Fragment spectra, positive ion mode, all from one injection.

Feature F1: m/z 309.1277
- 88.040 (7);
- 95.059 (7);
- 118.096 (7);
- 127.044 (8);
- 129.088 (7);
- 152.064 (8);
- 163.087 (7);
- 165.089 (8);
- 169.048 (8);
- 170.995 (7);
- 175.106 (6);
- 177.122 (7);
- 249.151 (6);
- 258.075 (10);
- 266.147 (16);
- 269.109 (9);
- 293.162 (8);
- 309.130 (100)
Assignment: Best ion formula, uncertain: C14H22NaO6+. This ion alone may not settle the call. It comes off at 1.0 min.

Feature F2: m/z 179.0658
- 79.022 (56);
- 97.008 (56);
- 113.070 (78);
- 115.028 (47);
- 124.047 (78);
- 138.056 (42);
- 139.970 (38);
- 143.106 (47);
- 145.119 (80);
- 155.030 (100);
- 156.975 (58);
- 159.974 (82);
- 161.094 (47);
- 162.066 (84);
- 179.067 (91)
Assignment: Best ion formula, uncertain: C8H12NaO3+. This ion alone may not settle the call. Much of the strong signal is not assigned to this ion. It comes off at 1.5 min.

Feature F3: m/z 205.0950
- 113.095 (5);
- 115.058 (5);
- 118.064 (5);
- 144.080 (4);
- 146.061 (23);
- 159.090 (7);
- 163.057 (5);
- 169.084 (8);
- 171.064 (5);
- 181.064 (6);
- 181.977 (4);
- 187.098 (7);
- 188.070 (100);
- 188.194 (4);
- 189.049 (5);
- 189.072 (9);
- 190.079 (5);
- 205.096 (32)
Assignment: C11H13N2O2+; most likely C11H12N2O2 as [M+H]+. No structure assigned. (p = 0.71). It comes off at 1.1 min.
Annotated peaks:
205.096 = C11H13N2O2+ precursor
188.070 = C11H10NO2+ (loss of NH3)
146.061 = C9H8NO+ (loss of C2H5NO)
144.080 = C10H10N+ (loss of CH3NO2)
118.064 = C8H8N+ (loss of C3H5NO2)
Candidates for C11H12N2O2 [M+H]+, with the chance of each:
Tryptophan, NC(Cc1c[nH]c2ccccc12)C(=O)O, p=0.26
something else, p=0.74

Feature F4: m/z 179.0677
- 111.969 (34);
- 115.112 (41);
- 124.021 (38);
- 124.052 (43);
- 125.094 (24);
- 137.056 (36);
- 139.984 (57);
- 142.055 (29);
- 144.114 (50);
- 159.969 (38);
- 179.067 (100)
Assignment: Best ion formula, uncertain: C8H12NaO3+. This ion alone may not settle the call. Much of the strong signal is not assigned to this ion. It comes off at 1.5 min.

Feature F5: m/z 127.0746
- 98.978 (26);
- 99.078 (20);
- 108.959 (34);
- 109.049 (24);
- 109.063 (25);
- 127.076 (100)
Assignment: Best ion formula, uncertain: C7H11O2+. A better scan would help confirm this. It comes off at 0.9 min.

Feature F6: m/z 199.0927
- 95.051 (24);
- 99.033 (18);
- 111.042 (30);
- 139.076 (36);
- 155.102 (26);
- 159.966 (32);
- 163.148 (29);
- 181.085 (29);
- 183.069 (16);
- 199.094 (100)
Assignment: Best ion formula, uncertain: C8H16NaO4+. This ion alone may not settle the call. It comes off at 1.0 min.

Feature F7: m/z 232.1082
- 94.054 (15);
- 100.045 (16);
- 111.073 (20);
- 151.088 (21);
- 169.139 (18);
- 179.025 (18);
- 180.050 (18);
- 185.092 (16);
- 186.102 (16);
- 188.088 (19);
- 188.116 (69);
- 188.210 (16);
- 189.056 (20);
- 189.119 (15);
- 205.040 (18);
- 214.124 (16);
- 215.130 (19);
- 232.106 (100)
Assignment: Best ion formula, uncertain: C12H14N3O2+. Much of the strong signal is not assigned to this ion. It comes off at 0.8 min.

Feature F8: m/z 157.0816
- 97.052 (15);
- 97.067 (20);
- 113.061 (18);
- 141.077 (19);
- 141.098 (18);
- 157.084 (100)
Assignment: Best ion formula, uncertain: C6H14NaO3+. A better scan would help confirm this. It comes off at 0.9 min.

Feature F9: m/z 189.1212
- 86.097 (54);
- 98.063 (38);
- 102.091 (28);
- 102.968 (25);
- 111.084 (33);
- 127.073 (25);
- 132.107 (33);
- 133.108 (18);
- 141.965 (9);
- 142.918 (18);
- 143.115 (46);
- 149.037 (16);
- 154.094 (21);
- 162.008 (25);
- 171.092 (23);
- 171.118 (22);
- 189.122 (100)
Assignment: Ion formula C8H17N2O3+; adduct and structure open. A better scan would help confirm this. Much of the strong signal is not assigned to this ion. It comes off at 0.9 min.

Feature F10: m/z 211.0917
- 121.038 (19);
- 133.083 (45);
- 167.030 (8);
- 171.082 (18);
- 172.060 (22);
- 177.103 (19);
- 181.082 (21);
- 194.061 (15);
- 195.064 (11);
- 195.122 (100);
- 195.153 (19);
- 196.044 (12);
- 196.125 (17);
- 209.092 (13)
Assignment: Best ion formula, uncertain: C9H16NaO4+. This ion alone may not settle the call. Much of the strong signal is not assigned to this ion. It comes off at 0.8 min.

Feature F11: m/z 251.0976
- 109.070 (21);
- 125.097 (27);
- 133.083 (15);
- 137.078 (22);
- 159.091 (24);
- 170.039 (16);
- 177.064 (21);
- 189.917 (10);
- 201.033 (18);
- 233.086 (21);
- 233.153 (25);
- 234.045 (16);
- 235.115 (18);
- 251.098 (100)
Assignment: Best ion formula, uncertain: C10H16N2NaO4+. This ion alone may not settle the call. It comes off at 1.4 min.

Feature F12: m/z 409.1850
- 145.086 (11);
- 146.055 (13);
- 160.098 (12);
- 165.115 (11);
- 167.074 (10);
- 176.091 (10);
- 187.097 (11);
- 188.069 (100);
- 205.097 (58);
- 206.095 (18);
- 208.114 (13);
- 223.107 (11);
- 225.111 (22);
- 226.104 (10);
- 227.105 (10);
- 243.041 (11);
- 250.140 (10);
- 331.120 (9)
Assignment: Best ion formula, uncertain: C22H25N4O4+. A better scan would help confirm this. (p = 0.79). It comes off at 1.2 min.
Annotated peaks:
331.120 = C19H15N4O2+ (loss of C3H10O2)
243.041 = C12H7N2O4+
225.111 = C12H17O4+
223.107 = C11H15N2O3+
208.114 = C15H14N+
206.095 = C15H12N+
205.097 = C11H13N2O2+
176.091 = C7H14NO4+
160.098 = C7H14NO3+
146.055 = C4H8N3O3+
145.086 = C7H13O3+

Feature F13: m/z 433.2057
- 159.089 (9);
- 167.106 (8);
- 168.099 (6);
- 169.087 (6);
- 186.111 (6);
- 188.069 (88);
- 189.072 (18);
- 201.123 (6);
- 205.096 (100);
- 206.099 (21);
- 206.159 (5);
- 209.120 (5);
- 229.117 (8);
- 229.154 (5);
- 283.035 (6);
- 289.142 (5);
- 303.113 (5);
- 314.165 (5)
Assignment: C21H29N4O6+; most likely C21H28N4O6 as [M+H]+. No structure assigned. A better scan would help confirm this. (p = 0.86). It comes off at 1.3 min.
Annotated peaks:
303.113 = C19H15N2O2+
229.154 = C11H21N2O3+
229.117 = C10H17N2O4+
205.096 = C11H13N2O2+
201.123 = C9H17N2O3+
169.087 = C9H13O3+
168.099 = C4H14N3O4+
167.106 = C10H15O2+

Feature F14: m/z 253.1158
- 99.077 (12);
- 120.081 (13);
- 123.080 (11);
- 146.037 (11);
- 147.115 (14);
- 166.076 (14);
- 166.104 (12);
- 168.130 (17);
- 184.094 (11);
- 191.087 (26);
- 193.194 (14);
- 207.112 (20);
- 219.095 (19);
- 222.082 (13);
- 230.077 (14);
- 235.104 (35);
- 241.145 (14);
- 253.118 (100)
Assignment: Losses from the precursor: H2O to 235.104, CH2O2 to 207.112. Formula: undetermined. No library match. It comes off at 1.1 min.

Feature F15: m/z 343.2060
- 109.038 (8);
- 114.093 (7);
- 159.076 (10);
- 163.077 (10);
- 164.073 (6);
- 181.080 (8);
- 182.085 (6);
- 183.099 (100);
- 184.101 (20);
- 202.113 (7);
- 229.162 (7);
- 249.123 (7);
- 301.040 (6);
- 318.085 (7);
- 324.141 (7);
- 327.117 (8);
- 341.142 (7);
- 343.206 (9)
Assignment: Best ion formula, uncertain: C16H32NaO6+. A better scan would help confirm this. (p = 0.83). It comes off at 1.5 min.
Annotated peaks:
343.206 = C16H32NaO6+ precursor
183.099 = C8H16NaO3+
163.077 = C10H11O2+

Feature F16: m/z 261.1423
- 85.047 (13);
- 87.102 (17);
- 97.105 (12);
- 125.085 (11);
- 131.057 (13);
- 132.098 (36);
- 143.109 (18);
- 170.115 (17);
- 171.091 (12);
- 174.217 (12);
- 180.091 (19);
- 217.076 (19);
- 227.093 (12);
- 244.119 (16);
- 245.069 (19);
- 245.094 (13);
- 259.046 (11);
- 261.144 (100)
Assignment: Ion formula C11H21N2O5+; adduct and structure open. A better scan would help confirm this. It comes off at 1.4 min.

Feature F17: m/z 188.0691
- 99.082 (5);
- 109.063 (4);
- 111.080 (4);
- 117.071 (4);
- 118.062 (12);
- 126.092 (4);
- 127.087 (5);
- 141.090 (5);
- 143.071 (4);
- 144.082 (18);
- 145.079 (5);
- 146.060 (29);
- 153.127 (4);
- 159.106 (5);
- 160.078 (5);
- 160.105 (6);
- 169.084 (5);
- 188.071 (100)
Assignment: Best ion formula, uncertain: C11H10NO2+. It comes off at 1.1 min.

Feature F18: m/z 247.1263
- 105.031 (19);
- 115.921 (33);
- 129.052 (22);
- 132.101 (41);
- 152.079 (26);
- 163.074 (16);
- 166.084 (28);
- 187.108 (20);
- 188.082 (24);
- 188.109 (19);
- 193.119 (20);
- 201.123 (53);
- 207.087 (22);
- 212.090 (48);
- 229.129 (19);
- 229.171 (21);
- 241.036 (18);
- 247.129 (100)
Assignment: C10H19N2O5+; most likely C10H18N2O5 as [M+H]+. No structure assigned. A better scan would help confirm this. (p = 0.74). It comes off at 0.9 min.
Annotated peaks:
247.129 = C10H19N2O5+ precursor
212.090 = C10H14NO4+ (loss of H2O + NH3)
201.123 = C9H17N2O3+ (loss of CH2O2)
193.119 = C7H17N2O4+ (loss of C3H2O)
187.108 = C8H15N2O3+ (loss of C2H4O2)
132.101 = C6H14NO2+
105.031 = C2H5N2O3+
Candidates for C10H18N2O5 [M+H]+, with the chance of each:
aspartylleucine, CC(C)CC(NC(=O)C(N)CC(=O)O)C(=O)O, p=0.29
Asp-Ile, CCC(C)C(NC(=O)C(N)CC(=O)O)C(=O)O, p=0.14
2-[(2-amino-3-carboxypropanoyl)amino]hexanoic acid, CCCCC(NC(=O)C(N)CC(=O)O)C(=O)O, p=0.04
COC(=O)C(NC(=O)C(N)CC(=O)O)C(C)C, p=0.03
something else, p=0.50

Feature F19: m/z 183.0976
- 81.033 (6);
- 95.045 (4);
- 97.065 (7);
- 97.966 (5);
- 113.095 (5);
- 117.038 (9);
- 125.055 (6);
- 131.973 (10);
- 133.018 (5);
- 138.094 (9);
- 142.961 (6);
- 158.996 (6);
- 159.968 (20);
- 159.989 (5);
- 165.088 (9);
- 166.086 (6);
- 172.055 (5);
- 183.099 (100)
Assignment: Likely inorganic or metal-containing ion. A better scan would help confirm this. (p = 0.78). It comes off at 1.3 min.

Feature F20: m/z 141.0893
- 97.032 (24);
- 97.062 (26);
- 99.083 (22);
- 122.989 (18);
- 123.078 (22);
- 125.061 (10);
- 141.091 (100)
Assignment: Best ion formula, uncertain: C8H13O2+. A better scan would help confirm this. It comes off at 1.1 min.

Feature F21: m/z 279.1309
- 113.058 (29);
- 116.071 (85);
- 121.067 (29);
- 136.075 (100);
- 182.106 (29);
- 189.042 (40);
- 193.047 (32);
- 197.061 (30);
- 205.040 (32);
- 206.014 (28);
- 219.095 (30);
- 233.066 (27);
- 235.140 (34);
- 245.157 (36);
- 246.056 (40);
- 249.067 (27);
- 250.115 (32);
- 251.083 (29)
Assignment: Best ion formula, uncertain: C14H19N2O4+. A better scan would help confirm this. It comes off at 0.9 min.

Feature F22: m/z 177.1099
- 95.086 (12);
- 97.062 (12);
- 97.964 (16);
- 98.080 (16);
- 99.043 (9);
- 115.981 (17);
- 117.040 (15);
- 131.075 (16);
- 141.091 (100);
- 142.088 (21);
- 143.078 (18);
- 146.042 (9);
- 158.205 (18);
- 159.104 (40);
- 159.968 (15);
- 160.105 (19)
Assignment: Best ion formula, uncertain: C8H17O4+. A better scan would help confirm this. Much of the strong signal is not assigned to this ion. It comes off at 1.0 min.

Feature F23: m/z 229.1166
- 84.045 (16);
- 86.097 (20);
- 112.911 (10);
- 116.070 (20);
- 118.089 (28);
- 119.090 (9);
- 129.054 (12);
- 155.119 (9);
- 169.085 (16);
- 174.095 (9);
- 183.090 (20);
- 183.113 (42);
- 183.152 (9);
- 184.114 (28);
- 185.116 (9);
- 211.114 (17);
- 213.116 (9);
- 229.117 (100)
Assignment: Best ion formula, uncertain: C10H17N2O4+. It comes off at 1.3 min.

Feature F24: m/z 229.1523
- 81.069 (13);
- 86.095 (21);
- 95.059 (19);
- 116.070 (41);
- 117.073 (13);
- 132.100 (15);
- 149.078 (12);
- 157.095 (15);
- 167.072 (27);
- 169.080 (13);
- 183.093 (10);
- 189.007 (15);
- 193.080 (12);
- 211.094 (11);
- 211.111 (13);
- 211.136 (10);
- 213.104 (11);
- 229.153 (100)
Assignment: Best ion formula, uncertain: C11H21N2O3+. A better scan would help confirm this. It comes off at 1.5 min.

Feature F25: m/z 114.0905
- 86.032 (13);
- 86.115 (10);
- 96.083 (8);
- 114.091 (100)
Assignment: Ion formula C6H12NO+; adduct and structure open. A better scan would help confirm this. It comes off at 1.3 min.

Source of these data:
Organism or sample type: Homo sapiens
Instrument: maXis
Study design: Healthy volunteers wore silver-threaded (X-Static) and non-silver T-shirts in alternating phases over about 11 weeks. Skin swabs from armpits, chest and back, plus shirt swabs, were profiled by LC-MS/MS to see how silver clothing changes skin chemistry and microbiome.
Sample metadata: method: reverse phase C18, positive ESI, Maxis Impact II; material: skin swab, lower back; clinical group: healthy; time: Week 3
Title: Lululemon clothes study
Keywords: clothes, beauty
MassIVE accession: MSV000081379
